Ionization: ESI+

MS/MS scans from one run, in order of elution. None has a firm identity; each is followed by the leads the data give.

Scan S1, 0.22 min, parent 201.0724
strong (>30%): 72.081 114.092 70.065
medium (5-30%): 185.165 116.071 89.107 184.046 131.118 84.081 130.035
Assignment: Losses from the precursor: NH3 to 184.046. Formula: undetermined. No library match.

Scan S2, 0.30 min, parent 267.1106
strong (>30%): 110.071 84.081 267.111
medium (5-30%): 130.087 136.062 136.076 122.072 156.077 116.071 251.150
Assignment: Low-mass fragments fit 156.077 C6H10N3O2+, 136.076 C8H10NO+, 136.062 C5H6N5+, 130.087 C6H12NO2+, 122.072 C6H8N3+, 116.071 C5H10NO2+, 110.071 C5H8N3+, 84.081 C5H10N+. Formula: undetermined. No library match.

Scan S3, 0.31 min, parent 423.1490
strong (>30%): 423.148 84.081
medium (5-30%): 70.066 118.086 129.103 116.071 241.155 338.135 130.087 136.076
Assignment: Candidate ion formulas, none certain: C22H23N4O3S+ (84% of fragment height). If right, neutral C22H22N4O3S, [M+H]+. If C22H23N4O3S+: main product ions: 136.076 C8H10NO+, 130.087 C6H12NO2+, 129.103 C6H13N2O+, 118.086 C5H12NO2+, 116.071 C5H10NO2+, 84.081 C5H10N+, 70.066 C4H8N+. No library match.
